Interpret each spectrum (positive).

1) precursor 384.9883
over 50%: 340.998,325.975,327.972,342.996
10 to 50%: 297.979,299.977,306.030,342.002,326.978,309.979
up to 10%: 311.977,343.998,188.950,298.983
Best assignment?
Best ion formula, uncertain: C16H11Cl2O7+. tR 3.9 min.

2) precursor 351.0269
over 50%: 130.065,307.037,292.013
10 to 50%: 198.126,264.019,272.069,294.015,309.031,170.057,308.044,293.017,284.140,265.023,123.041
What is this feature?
Best ion formula, uncertain: C16H12ClO7+. tR 3.9 min.

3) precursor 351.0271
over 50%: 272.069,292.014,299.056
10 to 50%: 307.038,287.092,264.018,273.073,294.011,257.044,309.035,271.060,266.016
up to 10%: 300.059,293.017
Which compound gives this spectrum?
Best ion formula, uncertain: C16H12ClO7+. tR 4.0 min.

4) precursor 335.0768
over 50%: 273.076 [C15H13O5+ (loss of CH2O3)],258.052 [C14H10O5+•]
10 to 50%: 230.057 [C13H10O4+•],274.080,259.056
up to 10%: 242.056,333.098,275.055 [C14H11O6+ (loss of C2H4O2)],300.063,243.063,318.071,255.066,231.059,202.062
Which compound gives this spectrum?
[M+H]+ of C16H14O8; a weak lead is COc1cc(O)cc(C(=O)O)c1Oc1cc(C)cc(O)c1C(=O)O or something close to it. Class: Benzene and substituted derivatives. tR 3.6 min.
Ranked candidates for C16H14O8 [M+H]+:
0.24 COc1cc(O)cc(C(=O)O)c1Oc1cc(C)cc(O)c1C(=O)O
0.10 Barceloneic acid B, COc1cc(O)c(Oc2cc(C)cc(O)c2C(=O)O)c(C(=O)O)c1
0.66 other

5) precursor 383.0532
over 50%: 306.029 [C15H11ClO5+•]
10 to 50%: 333.016 [C16H10ClO6+ (loss of CH6O2)],308.026,321.052 [C16H14ClO5+ (loss of CH2O3)],307.033,291.006,286.084 [C16H14O5+•],335.014
up to 10%: 305.022,317.992,323.052,334.020,293.003,263.010 [C13H8ClO4+]
What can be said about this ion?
[M+H]+ of C17H15ClO8; a weak lead is Isodihydromaldoxin, COC(=O)c1cc(O)cc(OC)c1Oc1cc(C)c(Cl)c(O)c1C(=O)O or something close to it. Class: Benzene and substituted derivatives. tR 4.2 min.

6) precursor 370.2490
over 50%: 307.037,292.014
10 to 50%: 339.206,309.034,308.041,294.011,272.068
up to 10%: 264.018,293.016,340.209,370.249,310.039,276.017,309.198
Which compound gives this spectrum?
Composition C22H32N3O2+; not identified further. This scan alone may not settle the call. Much of the strong signal is not assigned to this ion. tR 3.8 min.

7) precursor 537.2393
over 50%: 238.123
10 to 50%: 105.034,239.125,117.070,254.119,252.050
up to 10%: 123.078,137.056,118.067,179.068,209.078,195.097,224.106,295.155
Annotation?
Best ion formula, uncertain: C33H33N2O5+. tR 4.9 min.

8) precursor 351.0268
over 50%: 292.013 [C14H9ClO5+•],307.037
10 to 50%: 264.018 [C13H9ClO4+•],294.011,309.034,293.016,276.018 [C14H9ClO4+•],272.067 [C15H12O5+•],308.040,266.016
up to 10%: 236.022,257.045 [C14H9O5+ (loss of C2H3ClO2)],265.021,278.015
Best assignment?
Best ion formula, uncertain: C16H12ClO7+. tR 3.5 min.

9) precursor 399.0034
over 50%: 339.990 [C15H10Cl2O5+•],341.988
10 to 50%: 366.977 [C16H9Cl2O6+ (loss of CH4O)],324.967 [C14H7Cl2O5+ (loss of C3H6O2)],368.975,340.992,326.964,296.971 [C13H7Cl2O4+],351.954
up to 10%: 295.964,320.043,298.969,342.990,353.951
Best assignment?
[M+H]+ of C17H12Cl2O7; a weak lead is Geodin, COC(=O)C1=CC(=O)C=C(OC)C12Oc1c(Cl)c(C)c(Cl)c(O)c1C2=O or something close to it. tR 4.4 min.
Ranked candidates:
0.30 Geodin, COC(=O)C1=CC(=O)C=C(OC)C12Oc1c(Cl)c(C)c(Cl)c(O)c1C2=O as [M+H]+
0.13 Geodin, COC(=O)c1cc(O)cc(OC)c1Oc1c(Cl)c(C)c(Cl)c(O)c1C(=O)O as [M+H-H2O]+
0.57 other

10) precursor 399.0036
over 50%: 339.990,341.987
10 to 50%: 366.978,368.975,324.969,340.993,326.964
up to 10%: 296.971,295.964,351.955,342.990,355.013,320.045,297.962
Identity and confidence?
Composition C17H13Cl2O7+; not identified further. tR 4.1 min.

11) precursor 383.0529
over 50%: 307.037 [C15H12ClO5+ (loss of C2H4O3)],292.013 [C14H9ClO5+•]
10 to 50%: 309.035,308.040,294.011,272.069,264.018 [C13H9ClO4+•]
up to 10%: 293.017,325.976,276.019,277.026 [C14H10ClO4+],266.016,306.029,310.035
Best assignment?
Ion C17H16ClO8+, likely [M+H]+ of C17H15ClO8; structure open. Class: Benzene and substituted derivatives. tR 4.0 min.

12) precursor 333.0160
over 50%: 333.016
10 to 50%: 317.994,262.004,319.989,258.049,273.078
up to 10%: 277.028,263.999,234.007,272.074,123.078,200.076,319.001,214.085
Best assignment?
Best ion formula, uncertain: C16H10ClO6+. tR 4.2 min.

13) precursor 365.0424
over 50%: 306.029 [C15H11ClO5+•]
10 to 50%: 291.005 [C14H8ClO5+ (loss of C3H6O2)],333.017,308.026,263.010 [C13H8ClO4+],307.033,317.992 [C15H7ClO6+•],262.003 [C13H7ClO4+•],293.004
up to 10%: 335.015,286.084,292.010,277.026 [C14H10ClO4+ (loss of C3H4O3)],235.014 [C12H8ClO3+]
Identity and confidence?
Ion C17H14ClO7+, likely [M+H]+ of C17H13ClO7; structure open. tR 4.2 min.
Ranked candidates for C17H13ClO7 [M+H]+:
0.10 COC(=O)C1=CC(=O)C=C(OC)C12Oc1c(Cl)c(C)cc(O)c1C2=O
0.06 COC(=O)C1=CC(=O)C=C(OC)C12Oc1cc(C)c(Cl)c(O)c1C2=O
0.84 other

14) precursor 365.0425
over 50%: 306.029,307.036 [C15H12ClO5+ (loss of C2H2O2)]
10 to 50%: 292.014 [C14H9ClO5+•],333.015 [C16H10ClO6+ (loss of CH4O)],308.028,264.018 [C13H9ClO4+•],291.005 [C14H8ClO5+ (loss of C3H6O2)],263.009 [C13H8ClO4+],335.015,317.991 [C15H7ClO6+•],262.002 [C13H7ClO4+•],272.067 [C15H12O5+•],286.085
up to 10%: 321.052 [C16H14ClO5+ (loss of CO2)]
What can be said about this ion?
Best ion formula, uncertain: C17H14ClO7+. tR 3.8 min.

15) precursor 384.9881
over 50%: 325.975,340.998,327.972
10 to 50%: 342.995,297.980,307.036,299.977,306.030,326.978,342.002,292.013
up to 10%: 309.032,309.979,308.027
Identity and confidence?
Best ion formula, uncertain: C16H11Cl2O7+. tR 3.9 min.

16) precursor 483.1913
over 50%: 105.033 [C7H5O+]
10 to 50%: 165.054 [C9H9O3+],320.129,441.182,483.191 [precursor],218.080 [C12H12NO3+],176.069 [C10H10NO2+],336.146 [C20H20N2O3+•]
up to 10%: 442.182,236.105,321.130,245.092 [C13H13N2O3+],166.058,361.153 [C22H21N2O3+]
Annotation?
Ion C29H27N2O5+, likely [M+H]+ of C29H26N2O5; structure open. This scan alone may not settle the call. tR 4.3 min.

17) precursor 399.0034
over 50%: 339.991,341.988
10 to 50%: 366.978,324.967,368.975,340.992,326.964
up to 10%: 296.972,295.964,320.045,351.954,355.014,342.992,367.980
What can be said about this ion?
Composition C17H13Cl2O7+; not identified further. tR 4.3 min.

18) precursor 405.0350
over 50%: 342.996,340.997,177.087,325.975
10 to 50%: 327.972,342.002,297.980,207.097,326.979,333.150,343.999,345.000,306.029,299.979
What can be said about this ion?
Composition C17H15ClNaO8+; not identified further. This ion alone may not settle the call. Much of the strong signal is not assigned to this ion. tR 4.0 min.

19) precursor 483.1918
over 50%: 105.033 [C7H5O+],165.054 [C9H9O3+]
10 to 50%: 320.129,441.183,483.191 [precursor],442.186,444.191
up to 10%: 236.107 [C16H14NO+],218.081 [C12H12NO3+],453.181,176.071 [C10H10NO2+],321.131,245.090,361.157
Best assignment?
Ion C29H27N2O5+, likely [M+H]+ of C29H26N2O5; structure open. This scan alone may not settle the call. tR 4.3 min.

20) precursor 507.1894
over 50%: 507.191 [precursor],218.044 [C11H8NO4+]
10 to 50%: 260.091 [C14H14NO4+],123.079 [C6H12NaO+],219.047,123.042
up to 10%: 209.085,418.103 [C25H17NNaO4+ (loss of C4H11NO)],97.062 [C4H10NaO+],193.083 [C9H14NaO3+],255.119,277.182,277.140,101.058
What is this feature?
Ion C29H28N2NaO5+, likely [M+Na]+ of C29H28N2O5; structure open. Class: Benzodioxoles. This ion alone may not settle the call. tR 4.8 min.

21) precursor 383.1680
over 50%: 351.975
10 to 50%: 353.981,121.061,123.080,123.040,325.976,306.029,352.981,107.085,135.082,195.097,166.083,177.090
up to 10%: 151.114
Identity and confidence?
By mass alone: 123.080 C8H11O+, 107.085 C8H11+. tR 4.7 min.

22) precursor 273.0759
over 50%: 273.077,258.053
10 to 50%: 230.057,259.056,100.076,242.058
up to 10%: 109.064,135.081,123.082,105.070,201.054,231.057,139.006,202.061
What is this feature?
Composition C15H13O5+; not identified further. May be an in-source fragment. tR 3.6 min.

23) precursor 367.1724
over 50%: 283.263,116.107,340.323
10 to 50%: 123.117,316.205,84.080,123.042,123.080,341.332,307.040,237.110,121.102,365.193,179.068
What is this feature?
By mass alone: 123.117 C9H15+, 123.080 C8H11O+, 116.107 C6H14NO+, 84.080 C5H10N+. Often a marker: 84.080 (lysine or pipecolate immonium); isomers are possible. tR 5.1 min.

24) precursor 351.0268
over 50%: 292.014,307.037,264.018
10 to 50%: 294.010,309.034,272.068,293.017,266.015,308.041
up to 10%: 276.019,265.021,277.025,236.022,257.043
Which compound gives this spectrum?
Best ion formula, uncertain: C16H12ClO7+. tR 3.8 min.

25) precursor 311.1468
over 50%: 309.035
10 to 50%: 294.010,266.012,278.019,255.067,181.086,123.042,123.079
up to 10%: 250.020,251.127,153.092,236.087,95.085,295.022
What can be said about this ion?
Best ion formula, uncertain: C14H24NaO6+. This spectrum alone may not be enough to confirm it. Much of the strong signal is not assigned to this ion. tR 3.6 min.

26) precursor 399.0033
over 50%: 339.990 [C15H10Cl2O5+•],341.987
10 to 50%: 366.977 [C16H9Cl2O6+ (loss of CH4O)],324.967 [C14H7Cl2O5+ (loss of C3H6O2)],368.974,340.993,296.971 [C13H7Cl2O4+],326.964
up to 10%: 295.962,351.954,320.044,355.014,342.989,298.969
Best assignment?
[M+H]+ of C17H12Cl2O7; a weak lead is Geodin, COC(=O)C1=CC(=O)C=C(OC)C12Oc1c(Cl)c(C)c(Cl)c(O)c1C2=O or something close to it. tR 4.4 min.
Ranked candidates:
0.30 Geodin, COC(=O)C1=CC(=O)C=C(OC)C12Oc1c(Cl)c(C)c(Cl)c(O)c1C2=O as [M+H]+
0.13 Geodin, COC(=O)c1cc(O)cc(OC)c1Oc1c(Cl)c(C)c(Cl)c(O)c1C(=O)O as [M+H-H2O]+
0.57 other

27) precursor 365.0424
over 50%: 306.029 [C15H11ClO5+•]
10 to 50%: 308.027,333.016 [C16H10ClO6+ (loss of CH4O)],291.005 [C14H8ClO5+ (loss of C3H6O2)],307.032,263.011 [C13H8ClO4+]
up to 10%: 286.084,335.015,321.053,317.992,293.003,262.002,277.026 [C14H10ClO4+ (loss of C3H4O3)],305.021 [C15H10ClO5+ (loss of C2H4O2)]
Identity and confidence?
Ion C17H14ClO7+, likely [M+H]+ of C17H13ClO7; structure open. tR 4.2 min.
Ranked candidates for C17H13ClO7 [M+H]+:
0.10 COC(=O)C1=CC(=O)C=C(OC)C12Oc1c(Cl)c(C)cc(O)c1C2=O
0.06 COC(=O)C1=CC(=O)C=C(OC)C12Oc1cc(C)c(Cl)c(O)c1C2=O
0.84 other

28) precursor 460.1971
over 50%: 349.144 [C22H21O4+],331.132 [C22H19O3+]
10 to 50%: 350.146,367.155,321.149 [C21H21O3+],332.136,339.159,311.128 [C19H19O4+],303.138 [C21H19O2+],293.116 [C19H17O3+]
up to 10%: 227.070 [C14H11O3+],121.064 [C8H9O+],151.038 [C8H7O3+],229.087
Best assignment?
Best ion formula, uncertain: C24H30NO8+. tR 3.6 min.

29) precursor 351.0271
over 50%: 292.013 [C14H9ClO5+•],307.037 [C15H12ClO5+ (loss of CO2)]
10 to 50%: 294.011,264.018 [C13H9ClO4+•],309.035,293.018,308.041,272.068 [C15H12O5+•],276.019
up to 10%: 266.015,257.045,265.024,236.021,295.015
Best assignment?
Best ion formula, uncertain: C16H12ClO7+. tR 3.6 min.

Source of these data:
Sample origin: Aspergillus flavipes
Mass spectrometer: impact HD
Study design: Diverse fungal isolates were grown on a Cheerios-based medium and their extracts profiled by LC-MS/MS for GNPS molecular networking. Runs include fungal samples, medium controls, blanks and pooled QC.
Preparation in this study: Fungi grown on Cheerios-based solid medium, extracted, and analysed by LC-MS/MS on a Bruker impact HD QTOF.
Material: fungal culture extract
Medium: Cheerios-based medium
Title: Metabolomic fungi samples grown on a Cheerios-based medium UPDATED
Keywords: Metabolomic, fungi, Microbes, Cheerios
MassIVE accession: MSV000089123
